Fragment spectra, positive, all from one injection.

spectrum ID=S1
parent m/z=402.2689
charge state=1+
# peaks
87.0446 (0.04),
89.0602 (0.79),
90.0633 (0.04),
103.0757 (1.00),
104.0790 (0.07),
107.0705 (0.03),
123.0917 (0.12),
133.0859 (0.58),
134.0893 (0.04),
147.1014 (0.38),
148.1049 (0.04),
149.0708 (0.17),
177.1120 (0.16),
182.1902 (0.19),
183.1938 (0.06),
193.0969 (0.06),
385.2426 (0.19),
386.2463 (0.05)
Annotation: [M+NH4]+ of C17H36O9, probably COCCOCCOCCOCCOCCOCCOCCOCCO. Likely class: Organooxygen compounds. Retention time: 148 s.
Ranked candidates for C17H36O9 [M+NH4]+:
- COCCOCCOCCOCCOCCOCCOCCOCCO: 76%
- other: 24%
Peak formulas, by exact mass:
- 89.0602 C4H9O2+
- 103.0757 C5H11O2+ (*CCOCCOC)
- 147.1014 C7H15O3+ (*CCOCCOCCOC)
- 177.1120 C8H17O4+
- 182.1902 C12H24N+
- 385.2426 C17H37O9+ loss of NH3

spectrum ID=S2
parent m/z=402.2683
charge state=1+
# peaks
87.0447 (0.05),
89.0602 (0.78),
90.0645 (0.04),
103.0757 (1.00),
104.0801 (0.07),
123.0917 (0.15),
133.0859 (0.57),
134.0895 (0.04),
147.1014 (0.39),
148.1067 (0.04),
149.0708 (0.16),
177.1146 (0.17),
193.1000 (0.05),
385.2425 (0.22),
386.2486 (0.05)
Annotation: [M+NH4]+ of C17H36O9, probably COCCOCCOCCOCCOCCOCCOCCOCCO. Likely class: Organooxygen compounds. Retention time: 154 s.
Ranked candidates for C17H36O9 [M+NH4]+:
- COCCOCCOCCOCCOCCOCCOCCOCCO: 77%
- other: 23%
Peak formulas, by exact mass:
- 87.0447 C4H7O2+
- 89.0602 C4H9O2+
- 103.0757 C5H11O2+ (*CCOCCOC)
- 147.1014 C7H15O3+ (*CCOCCOCCOC)
- 177.1146 C8H17O4+
- 193.1000 C15H13+
- 385.2425 C17H37O9+ loss of NH3

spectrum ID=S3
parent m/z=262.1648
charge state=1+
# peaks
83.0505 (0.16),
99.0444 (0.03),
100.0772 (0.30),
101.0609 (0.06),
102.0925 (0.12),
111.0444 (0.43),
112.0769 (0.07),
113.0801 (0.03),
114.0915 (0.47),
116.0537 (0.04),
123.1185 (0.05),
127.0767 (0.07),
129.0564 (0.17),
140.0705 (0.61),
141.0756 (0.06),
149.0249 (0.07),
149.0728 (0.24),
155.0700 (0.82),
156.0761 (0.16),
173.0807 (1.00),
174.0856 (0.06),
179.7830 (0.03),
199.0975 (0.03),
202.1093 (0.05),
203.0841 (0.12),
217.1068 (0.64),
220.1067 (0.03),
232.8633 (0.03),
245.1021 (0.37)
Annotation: Losses from the precursor: C2H7N to 217.1068. Formula candidates: C12H24NO5+ 0.51. If C12H24NO5+: fragment formulas: 217.1068 C10H17O5+, 202.1093 C9H16NO4+, 129.0564 C6H9O3+, 127.0767 C7H11O2+, 123.1185 C9H15+, 111.0444 C6H7O2+, 101.0609 C5H9O2+, 83.0505 C5H7O+. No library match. Retention time: 150 s.

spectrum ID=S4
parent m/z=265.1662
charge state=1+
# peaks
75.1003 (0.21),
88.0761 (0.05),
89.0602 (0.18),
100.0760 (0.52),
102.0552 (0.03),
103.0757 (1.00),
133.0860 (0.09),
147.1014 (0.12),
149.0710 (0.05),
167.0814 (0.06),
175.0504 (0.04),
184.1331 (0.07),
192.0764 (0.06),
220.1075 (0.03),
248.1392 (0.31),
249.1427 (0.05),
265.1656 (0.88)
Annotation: Ion formula probably C13H21N4O2+. This scan alone may not settle the call. Retention time: 137 s.
Peak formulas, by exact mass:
- 88.0761 C4H10NO+ loss of C9H11N3O
- 100.0760 C5H10NO+ loss of C8H11N3O
- 103.0757 C5H11O2+ loss of C8H10N4
- 149.0710 C8H9N2O+ loss of C5H12N2O
- 167.0814 C8H11N2O2+ loss of C5H10N2
- 184.1331 C10H18NO2+ loss of C3H3N3
- 192.0764 C9H10N3O2+ loss of C4H11N
- 248.1392 C13H18N3O2+ loss of NH3
- 265.1656 C13H21N4O2+ (precursor)

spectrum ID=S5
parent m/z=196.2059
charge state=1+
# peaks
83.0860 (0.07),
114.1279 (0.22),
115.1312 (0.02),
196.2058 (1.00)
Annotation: [M+H]+ of C13H25N, probably N,N-Dicyclohexylmethylamine, CN(C1CCCCC1)C1CCCCC1. Likely class: Organonitrogen compounds. Retention time: 149 s.
Ranked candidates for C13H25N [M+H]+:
- N,N-Dicyclohexylmethylamine, CN(C1CCCCC1)C1CCCCC1: 88%
- N-hept-6-enylcyclohexanamine, C=CCCCCCNC1CCCCC1: 5%
- other: 7%
Peak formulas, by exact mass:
- 83.0860 C6H11+ (*C1CCCCC1)
- 114.1279 C7H16N+ (*N(C)C1CCCCC1)
- 196.2058 C13H26N+ (precursor)

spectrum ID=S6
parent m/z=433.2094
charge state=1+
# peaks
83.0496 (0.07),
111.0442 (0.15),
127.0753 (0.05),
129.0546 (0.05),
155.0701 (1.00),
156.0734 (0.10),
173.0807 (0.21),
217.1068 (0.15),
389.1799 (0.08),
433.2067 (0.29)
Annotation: Tentatively 1,4,7,14,17,20-hexaoxacyclohexacosane-8,13,21,26-tetrone, O=C1CCCCC(=O)OCCOCCOC(=O)CCCCC(=O)OCCOCCO1 (C20H32O10, [M+H]+). Likely class: Carboxylic acids and derivatives. Retention time: 149 s.
Ranked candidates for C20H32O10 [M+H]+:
- 1,4,7,14,17,20-hexaoxacyclohexacosane-8,13,21,26-tetrone, O=C1CCCCC(=O)OCCOCCOC(=O)CCCCC(=O)OCCOCCO1: 67%
- other: 33%
Peak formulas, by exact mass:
- 83.0496 C5H7O+
- 111.0442 C6H7O2+
- 127.0753 C7H11O2+
- 129.0546 C6H9O3+
- 217.1068 C10H17O5+
- 389.1799 C18H29O9+ loss of C2H4O
- 433.2067 C20H33O10+ (precursor)

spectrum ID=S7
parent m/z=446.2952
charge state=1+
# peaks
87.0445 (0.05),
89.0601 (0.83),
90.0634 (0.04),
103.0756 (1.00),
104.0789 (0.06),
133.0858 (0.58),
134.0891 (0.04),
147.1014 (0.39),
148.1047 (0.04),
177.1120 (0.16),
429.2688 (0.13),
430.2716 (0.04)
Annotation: [M+NH4]+ of C19H40O10, probably nonaethylene glycol monomethyl ether, COCCOCCOCCOCCOCCOCCOCCOCCOCCO. Likely class: Organooxygen compounds. Retention time: 151 s.
Ranked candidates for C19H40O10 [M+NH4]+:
- nonaethylene glycol monomethyl ether, COCCOCCOCCOCCOCCOCCOCCOCCOCCO: 73%
- other: 27%
Peak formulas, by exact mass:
- 87.0445 C4H7O2+
- 89.0601 C4H9O2+
- 103.0756 C5H11O2+ (*CCOCCOC)
- 147.1014 C7H15O3+ (*CCOCCOCCOC)
- 177.1120 C8H17O4+
- 429.2688 C19H41O10+ loss of NH3

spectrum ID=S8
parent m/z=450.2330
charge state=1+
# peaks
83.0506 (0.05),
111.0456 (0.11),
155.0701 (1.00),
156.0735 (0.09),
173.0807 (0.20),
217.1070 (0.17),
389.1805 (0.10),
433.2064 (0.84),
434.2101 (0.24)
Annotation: [M+NH4]+ of C20H32O10, probably 1,4,7,14,17,20-hexaoxacyclohexacosane-8,13,21,26-tetrone, O=C1CCCCC(=O)OCCOCCOC(=O)CCCCC(=O)OCCOCCO1. Likely class: Carboxylic acids and derivatives. Retention time: 136 s.
Ranked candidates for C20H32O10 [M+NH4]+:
- 1,4,7,14,17,20-hexaoxacyclohexacosane-8,13,21,26-tetrone, O=C1CCCCC(=O)OCCOCCOC(=O)CCCCC(=O)OCCOCCO1: 74%
- other: 26%
Peak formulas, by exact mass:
- 83.0506 C5H7O+
- 111.0456 C6H7O2+
- 217.1070 C10H17O5+
- 389.1805 C18H29O9+ loss of C2H7NO
- 433.2064 C20H33O10+ loss of NH3

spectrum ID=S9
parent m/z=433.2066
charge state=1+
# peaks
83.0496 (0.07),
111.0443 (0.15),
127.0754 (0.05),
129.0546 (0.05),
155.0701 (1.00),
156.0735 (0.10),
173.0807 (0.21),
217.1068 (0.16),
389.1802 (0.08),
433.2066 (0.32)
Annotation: Tentatively 1,4,7,14,17,20-hexaoxacyclohexacosane-8,13,21,26-tetrone, O=C1CCCCC(=O)OCCOCCOC(=O)CCCCC(=O)OCCOCCO1 (C20H32O10, [M+H]+). Likely class: Carboxylic acids and derivatives. Retention time: 138 s.
Ranked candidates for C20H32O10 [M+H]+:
- 1,4,7,14,17,20-hexaoxacyclohexacosane-8,13,21,26-tetrone, O=C1CCCCC(=O)OCCOCCOC(=O)CCCCC(=O)OCCOCCO1: 67%
- other: 33%
Peak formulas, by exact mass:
- 83.0496 C5H7O+
- 111.0443 C6H7O2+
- 127.0754 C7H11O2+
- 129.0546 C6H9O3+
- 217.1068 C10H17O5+
- 389.1802 C18H29O9+ loss of C2H4O
- 433.2066 C20H33O10+ (precursor)

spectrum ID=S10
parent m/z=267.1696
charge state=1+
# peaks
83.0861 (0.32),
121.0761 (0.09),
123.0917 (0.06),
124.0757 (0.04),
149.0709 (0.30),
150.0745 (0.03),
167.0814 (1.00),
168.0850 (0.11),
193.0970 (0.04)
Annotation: Ion formula probably C14H23N2O3+. Retention time: 146 s.
Peak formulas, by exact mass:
- 83.0861 C6H11+ loss of C8H12N2O3
- 121.0761 C7H9N2+ loss of C7H14O3
- 123.0917 C7H11N2+ loss of C7H12O3
- 149.0709 C8H9N2O+ loss of C6H14O2
- 167.0814 C8H11N2O2+ loss of C6H12O

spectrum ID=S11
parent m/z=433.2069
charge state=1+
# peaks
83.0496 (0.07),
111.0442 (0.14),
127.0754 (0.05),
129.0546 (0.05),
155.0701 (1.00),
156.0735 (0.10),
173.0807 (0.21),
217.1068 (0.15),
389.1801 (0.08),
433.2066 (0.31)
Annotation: Tentatively 1,4,7,14,17,20-hexaoxacyclohexacosane-8,13,21,26-tetrone, O=C1CCCCC(=O)OCCOCCOC(=O)CCCCC(=O)OCCOCCO1 (C20H32O10, [M+H]+). Likely class: Carboxylic acids and derivatives. Retention time: 144 s.
Ranked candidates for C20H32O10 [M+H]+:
- 1,4,7,14,17,20-hexaoxacyclohexacosane-8,13,21,26-tetrone, O=C1CCCCC(=O)OCCOCCOC(=O)CCCCC(=O)OCCOCCO1: 67%
- other: 33%
Peak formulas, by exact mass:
- 83.0496 C5H7O+
- 111.0442 C6H7O2+
- 127.0754 C7H11O2+
- 129.0546 C6H9O3+
- 217.1068 C10H17O5+
- 389.1801 C18H29O9+ loss of C2H4O
- 433.2066 C20H33O10+ (precursor)

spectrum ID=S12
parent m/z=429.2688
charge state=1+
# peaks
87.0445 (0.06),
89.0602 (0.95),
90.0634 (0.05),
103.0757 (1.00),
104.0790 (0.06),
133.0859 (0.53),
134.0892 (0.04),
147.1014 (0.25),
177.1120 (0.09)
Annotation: [M+H]+ of C19H40O10, probably nonaethylene glycol monomethyl ether, COCCOCCOCCOCCOCCOCCOCCOCCOCCO. Likely class: Organooxygen compounds. Retention time: 151 s.
Ranked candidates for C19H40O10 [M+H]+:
- nonaethylene glycol monomethyl ether, COCCOCCOCCOCCOCCOCCOCCOCCOCCO: 76%
- other: 24%
Peak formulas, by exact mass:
- 87.0445 C4H7O2+
- 89.0602 C4H9O2+
- 103.0757 C5H11O2+ (*CCOCCOC)
- 147.1014 C7H15O3+ (*CCOCCOCCOC)
- 177.1120 C8H17O4+

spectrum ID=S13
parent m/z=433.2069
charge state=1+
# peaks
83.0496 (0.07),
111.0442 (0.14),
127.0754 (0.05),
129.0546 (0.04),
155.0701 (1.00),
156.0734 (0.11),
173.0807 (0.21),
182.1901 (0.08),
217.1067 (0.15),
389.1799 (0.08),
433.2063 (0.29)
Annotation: Tentatively 1,4,7,14,17,20-hexaoxacyclohexacosane-8,13,21,26-tetrone, O=C1CCCCC(=O)OCCOCCOC(=O)CCCCC(=O)OCCOCCO1 (C20H32O10, [M+H]+). Likely class: Carboxylic acids and derivatives. Retention time: 154 s.
Ranked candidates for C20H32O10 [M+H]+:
- 1,4,7,14,17,20-hexaoxacyclohexacosane-8,13,21,26-tetrone, O=C1CCCCC(=O)OCCOCCOC(=O)CCCCC(=O)OCCOCCO1: 67%
- other: 33%
Peak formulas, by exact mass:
- 83.0496 C5H7O+
- 111.0442 C6H7O2+
- 127.0754 C7H11O2+
- 129.0546 C6H9O3+
- 217.1067 C10H17O5+
- 389.1799 C18H29O9+ loss of C2H4O
- 433.2063 C20H33O10+ (precursor)

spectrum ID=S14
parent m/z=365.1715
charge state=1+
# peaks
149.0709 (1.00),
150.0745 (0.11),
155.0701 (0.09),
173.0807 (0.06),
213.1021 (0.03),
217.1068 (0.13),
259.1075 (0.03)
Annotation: Ion formula probably C18H25N2O6+. This scan alone may not settle the call. Retention time: 153 s.
Peak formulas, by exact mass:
- 149.0709 C8H9N2O+
- 217.1068 C10H17O5+ loss of C8H8N2O

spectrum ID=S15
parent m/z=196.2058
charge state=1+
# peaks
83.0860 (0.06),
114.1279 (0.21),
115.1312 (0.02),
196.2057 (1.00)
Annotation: [M+H]+ of C13H25N, probably N,N-Dicyclohexylmethylamine, CN(C1CCCCC1)C1CCCCC1. Likely class: Organonitrogen compounds. Retention time: 155 s.
Ranked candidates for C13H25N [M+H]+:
- N,N-Dicyclohexylmethylamine, CN(C1CCCCC1)C1CCCCC1: 88%
- N-hept-6-enylcyclohexanamine, C=CCCCCCNC1CCCCC1: 5%
- other: 7%
Peak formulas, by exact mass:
- 83.0860 C6H11+ (*C1CCCCC1)
- 114.1279 C7H16N+ (*N(C)C1CCCCC1)
- 196.2057 C13H26N+ (precursor)

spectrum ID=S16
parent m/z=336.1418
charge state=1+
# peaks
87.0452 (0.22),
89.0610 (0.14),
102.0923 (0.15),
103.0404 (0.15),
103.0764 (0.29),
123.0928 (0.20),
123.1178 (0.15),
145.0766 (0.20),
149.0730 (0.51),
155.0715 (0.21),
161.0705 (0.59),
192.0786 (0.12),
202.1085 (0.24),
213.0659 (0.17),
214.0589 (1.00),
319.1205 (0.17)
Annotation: By mass alone: 123.0928 C7H11N2+, 89.0610 C4H9O2+, 87.0452 C4H7O2+. Formula: undetermined. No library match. Retention time: 138 s.

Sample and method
Species: Homo sapiens
Mass spectrometer: Q Exactive
Preparation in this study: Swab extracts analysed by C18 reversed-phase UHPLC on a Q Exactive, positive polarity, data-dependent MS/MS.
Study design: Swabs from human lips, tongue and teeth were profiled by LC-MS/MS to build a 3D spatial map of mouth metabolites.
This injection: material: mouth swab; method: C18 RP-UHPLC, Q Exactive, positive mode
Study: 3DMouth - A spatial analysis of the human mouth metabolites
Keywords: Human, Swab, Mouth, Teeth
Accession: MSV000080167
